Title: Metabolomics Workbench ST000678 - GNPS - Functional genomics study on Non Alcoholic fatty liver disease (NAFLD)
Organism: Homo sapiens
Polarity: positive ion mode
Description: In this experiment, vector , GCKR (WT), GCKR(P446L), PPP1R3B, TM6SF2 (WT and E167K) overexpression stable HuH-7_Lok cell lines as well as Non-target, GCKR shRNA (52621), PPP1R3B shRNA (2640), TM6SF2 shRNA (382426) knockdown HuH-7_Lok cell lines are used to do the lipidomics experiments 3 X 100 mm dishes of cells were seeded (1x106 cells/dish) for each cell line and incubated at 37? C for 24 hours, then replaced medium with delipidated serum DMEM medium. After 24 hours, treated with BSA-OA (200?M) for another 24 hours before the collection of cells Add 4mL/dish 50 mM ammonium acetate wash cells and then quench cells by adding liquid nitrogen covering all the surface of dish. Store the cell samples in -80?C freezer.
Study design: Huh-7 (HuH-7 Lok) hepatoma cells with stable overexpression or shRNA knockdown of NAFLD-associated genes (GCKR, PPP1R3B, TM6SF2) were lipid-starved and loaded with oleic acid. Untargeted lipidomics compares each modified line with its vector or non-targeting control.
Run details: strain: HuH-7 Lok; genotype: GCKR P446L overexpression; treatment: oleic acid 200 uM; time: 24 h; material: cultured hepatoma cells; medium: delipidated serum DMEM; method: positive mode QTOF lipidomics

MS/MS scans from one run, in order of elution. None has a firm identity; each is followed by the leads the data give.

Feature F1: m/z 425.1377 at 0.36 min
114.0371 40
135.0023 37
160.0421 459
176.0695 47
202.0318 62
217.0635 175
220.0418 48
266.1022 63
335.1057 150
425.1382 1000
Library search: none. Formula: undetermined.

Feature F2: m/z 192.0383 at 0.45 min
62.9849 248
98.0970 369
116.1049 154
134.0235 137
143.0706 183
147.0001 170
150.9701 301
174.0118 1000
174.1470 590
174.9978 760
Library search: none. Formula: undetermined.

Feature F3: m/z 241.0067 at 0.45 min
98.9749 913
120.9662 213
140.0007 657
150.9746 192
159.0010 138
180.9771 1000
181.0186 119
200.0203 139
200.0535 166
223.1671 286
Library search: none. Formula: undetermined.

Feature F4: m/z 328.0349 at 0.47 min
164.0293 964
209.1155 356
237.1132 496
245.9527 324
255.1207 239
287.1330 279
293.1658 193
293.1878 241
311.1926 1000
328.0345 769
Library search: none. Formula: undetermined.

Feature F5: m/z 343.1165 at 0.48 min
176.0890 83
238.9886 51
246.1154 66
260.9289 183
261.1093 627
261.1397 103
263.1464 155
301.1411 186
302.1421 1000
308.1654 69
Tentative composition C17H20NaO6+. A better scan would help confirm this.

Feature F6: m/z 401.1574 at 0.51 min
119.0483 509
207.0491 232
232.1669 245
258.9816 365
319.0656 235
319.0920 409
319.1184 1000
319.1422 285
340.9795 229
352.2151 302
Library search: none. Formula: undetermined.

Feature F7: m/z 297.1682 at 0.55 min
105.0697 68 <C8H9+>
133.0641 1000 <C9H9O+>
149.0235 506 <C8H5O3+>
150.0258 438
205.0867 54
206.0877 135
279.1245 143
279.2362 80
280.1614 188
280.1933 53
Tentative composition C16H25O5+. Confidence 0.55.

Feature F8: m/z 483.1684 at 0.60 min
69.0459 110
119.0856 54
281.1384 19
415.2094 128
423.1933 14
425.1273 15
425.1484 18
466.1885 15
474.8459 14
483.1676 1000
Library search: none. Formula: undetermined. By mass alone: 119.0856 C9H11+.

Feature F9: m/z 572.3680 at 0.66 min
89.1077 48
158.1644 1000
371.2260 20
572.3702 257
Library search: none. Formula candidates: C32H50N3O6+ (67% of fragment height). By mass alone: 158.1644 C8H20N3+.

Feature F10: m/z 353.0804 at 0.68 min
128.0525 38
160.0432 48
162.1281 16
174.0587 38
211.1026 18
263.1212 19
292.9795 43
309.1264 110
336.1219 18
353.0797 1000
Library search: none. Formula: undetermined. By mass alone: 162.1281 C11H16N+.

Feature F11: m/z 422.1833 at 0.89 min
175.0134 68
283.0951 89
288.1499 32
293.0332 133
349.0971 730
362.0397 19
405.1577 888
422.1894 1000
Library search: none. Formula: undetermined. Neutral losses: NH3 to 405.1577.

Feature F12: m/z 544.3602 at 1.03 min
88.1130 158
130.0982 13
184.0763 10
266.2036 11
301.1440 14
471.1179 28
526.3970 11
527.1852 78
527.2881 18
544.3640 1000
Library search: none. Formula: undetermined. By mass alone: 88.1130 C5H14N+.

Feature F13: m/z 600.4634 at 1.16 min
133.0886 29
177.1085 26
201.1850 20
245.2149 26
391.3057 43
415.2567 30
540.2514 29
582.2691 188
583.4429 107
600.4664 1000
Tentative composition C30H66NO10+. A better scan would help confirm this.

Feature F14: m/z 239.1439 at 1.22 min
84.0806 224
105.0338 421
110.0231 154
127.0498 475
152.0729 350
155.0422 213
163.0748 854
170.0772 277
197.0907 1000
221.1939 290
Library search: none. Formula: undetermined.

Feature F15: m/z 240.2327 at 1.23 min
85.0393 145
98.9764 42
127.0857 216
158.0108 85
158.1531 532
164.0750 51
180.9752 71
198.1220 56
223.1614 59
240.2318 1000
Ion C15H30NO+, likely [M+H]+ of C15H29NO; structure open.

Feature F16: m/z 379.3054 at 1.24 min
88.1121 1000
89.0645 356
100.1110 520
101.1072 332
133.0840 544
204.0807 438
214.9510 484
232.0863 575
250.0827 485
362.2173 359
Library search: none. Formula: undetermined. By mass alone: 101.1072 C5H13N2+, 88.1121 C5H14N+.

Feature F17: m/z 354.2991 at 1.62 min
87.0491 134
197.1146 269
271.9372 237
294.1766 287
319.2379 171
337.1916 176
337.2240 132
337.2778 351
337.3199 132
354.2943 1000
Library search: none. Formula: undetermined.

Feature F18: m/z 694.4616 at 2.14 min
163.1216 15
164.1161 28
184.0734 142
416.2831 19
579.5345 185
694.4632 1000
Tentative composition C35H69NO10P+.

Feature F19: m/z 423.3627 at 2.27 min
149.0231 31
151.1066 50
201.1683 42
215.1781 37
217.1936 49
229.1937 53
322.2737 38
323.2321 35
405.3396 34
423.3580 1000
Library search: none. Formula: undetermined.

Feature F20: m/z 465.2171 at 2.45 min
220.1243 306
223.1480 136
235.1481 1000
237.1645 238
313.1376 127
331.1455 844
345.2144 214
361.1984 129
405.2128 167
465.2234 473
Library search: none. Formula candidates: C18H33N4O10+ (91% of fragment height).

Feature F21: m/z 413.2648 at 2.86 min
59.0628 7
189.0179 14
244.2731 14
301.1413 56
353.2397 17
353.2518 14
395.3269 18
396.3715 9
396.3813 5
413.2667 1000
[M+Na]+ of C24H38O4; a weak lead is Dioctyl Phthalate, CCCCCCCCOC(=O)c1ccccc1C(=O)OCCCCCCCC or something close to it.

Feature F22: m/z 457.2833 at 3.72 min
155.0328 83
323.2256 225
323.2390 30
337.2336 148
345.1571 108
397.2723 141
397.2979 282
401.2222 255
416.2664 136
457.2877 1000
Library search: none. Formula: undetermined. Neutral losses: C4H8 to 401.2222.

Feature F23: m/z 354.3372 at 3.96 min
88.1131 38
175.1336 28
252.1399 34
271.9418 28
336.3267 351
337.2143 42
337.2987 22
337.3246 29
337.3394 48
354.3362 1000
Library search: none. Formula candidates: C22H44NO2+ (29% of fragment height). The first would be C22H43NO2 as [M+H]+. Neutral losses: H2O to 336.3267.

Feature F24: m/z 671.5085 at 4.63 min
146.9839 8
301.1522 7
393.2996 41
393.3285 7
466.4500 16
488.4400 105
488.4620 8
612.4332 235 <C32H64NNaO6P+>
626.4108 9
671.5079 1000 <C35H73N2NaO6P+ precursor>
Probably SM 30:0;O2, C35H73N2O6P, as [M+Na]+. Confidence 0.85.

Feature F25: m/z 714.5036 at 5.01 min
184.0724 131
419.3110 17 <C24H44NaO4+>
531.4428 6 <C34H59O4+>
573.4912 11
654.4107 7
654.4367 10
655.4291 102 <C34H65NaO8P+>
712.2109 7
712.2373 6
714.5024 1000 <C37H74NNaO8P+ precursor>
Tentative composition C37H74NNaO8P+. Likely class: Glycerophospholipids. Confidence 0.72.

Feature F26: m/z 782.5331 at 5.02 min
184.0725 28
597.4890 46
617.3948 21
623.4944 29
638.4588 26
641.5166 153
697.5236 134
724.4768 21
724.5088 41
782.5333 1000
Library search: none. Formula: undetermined. Neutral losses: C2H8NO4P to 641.5166.

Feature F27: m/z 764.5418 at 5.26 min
184.0729 304 <C5H15NO4P+>
311.2582 780 <C19H35O3+>
313.2744 46 <C19H37O3+>
339.2897 977 <C21H39O3+>
575.5000 104 <C37H67O4+>
705.5209 160
706.5273 1000
711.4901 45
729.5031 109 <C40H74O9P+>
747.5163 541 <C40H76O10P+>
Ion formula C40H79NO10P+; adduct and structure open. Likely class: Glycerophospholipids. Confidence 1.00.

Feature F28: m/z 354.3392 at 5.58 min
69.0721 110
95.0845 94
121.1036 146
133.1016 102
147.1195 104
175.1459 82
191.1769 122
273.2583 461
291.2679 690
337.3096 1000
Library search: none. Formula: undetermined. By mass alone: 133.1016 C10H13+.

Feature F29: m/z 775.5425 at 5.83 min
184.0726 84
339.2896 1000 <C21H39O3+>
589.5073 51
590.5226 275
603.5355 35
739.5300 42 <C42H76O8P+>
757.5090 29
757.5392 52 <C42H78O9P+>
Tentative composition C42H80O10P+.

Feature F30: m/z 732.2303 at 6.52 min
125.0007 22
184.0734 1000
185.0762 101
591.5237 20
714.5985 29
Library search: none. Formula: undetermined.

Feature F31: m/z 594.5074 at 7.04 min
285.2424 253 <C17H33O3+>
297.2441 118 <C18H33O3+>
309.2472 149
311.2580 125 <C19H35O3+>
325.2736 688 <C20H37O3+>
337.2682 132
339.2882 321 <C21H39O3+>
559.4672 800
577.4810 188 <C36H65O5+>
594.5088 1000 <C36H68NO5+ precursor>
Ion formula C36H68NO5+; adduct and structure open. Likely class: Glycerolipids. Confidence 0.98.

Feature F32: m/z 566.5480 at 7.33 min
264.2671 172 <C18H34N+>
278.2842 92 <C19H36N+>
284.2917 80
302.3063 44 <C18H40NO2+>
313.2738 51 <C19H37O3+>
314.2729 56
465.3987 54
548.4699 54
548.5383 689 <C36H70NO2+>
566.5503 1000 <C36H72NO3+ precursor>
Ion C36H72NO3+, likely [M+H]+ of C36H71NO3; structure open. Likely class: Sphingolipids. A better scan would help confirm this. Confidence 0.90.

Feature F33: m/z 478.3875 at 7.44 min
88.1129 832 <C5H14N+>
167.9947 38
478.3871 1000 <C29H52NO4+ precursor>
Ion formula C29H52NO4+; adduct and structure open. A better scan would help confirm this. Confidence 0.95.

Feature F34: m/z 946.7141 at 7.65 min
264.2687 120 <C18H34N+>
282.2792 23
586.5894 101 <C40H76NO+>
588.6101 27
604.5945 940
622.6088 151
766.6616 32
813.6846 24
928.7052 914 <C52H98NO12+>
946.7150 1000 <C52H100NO13+ precursor>
Ion formula C52H100NO13+; adduct and structure open. Likely class: Sphingolipids. Confidence 1.00.
